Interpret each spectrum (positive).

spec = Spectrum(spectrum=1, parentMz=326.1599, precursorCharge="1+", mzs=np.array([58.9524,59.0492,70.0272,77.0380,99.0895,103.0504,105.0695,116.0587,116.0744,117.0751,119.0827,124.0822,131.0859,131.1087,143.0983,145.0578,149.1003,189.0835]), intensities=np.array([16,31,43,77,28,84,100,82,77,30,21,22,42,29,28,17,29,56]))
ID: Ion formula probably C16H24NO6+. Some main peaks are unassigned, so the spectrum may be mixed. It comes off at 37 s.

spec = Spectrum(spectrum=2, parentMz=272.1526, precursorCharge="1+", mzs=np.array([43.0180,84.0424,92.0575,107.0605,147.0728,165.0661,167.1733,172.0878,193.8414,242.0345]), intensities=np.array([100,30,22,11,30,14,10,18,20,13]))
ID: By mass alone: 107.0605 C6H7N2+, 43.0180 C2H3O+. Formula: undetermined. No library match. It comes off at 10 s.

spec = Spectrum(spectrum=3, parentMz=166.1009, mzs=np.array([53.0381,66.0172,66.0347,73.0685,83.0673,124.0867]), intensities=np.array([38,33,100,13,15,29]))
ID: Formula: undetermined. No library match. It comes off at 7 s.

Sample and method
Source: Rattus norvegicus
Method: lipidomics CSH MS/MS positive
Group: pooled sample per diet group
Treatment: control diet (Amioca starch, no resistant starch)
Material: plasma
Title: Metabolomics Workbench ST000343 - GNPS - Modification of metabolites by gut microbiota in response to diet
Accession: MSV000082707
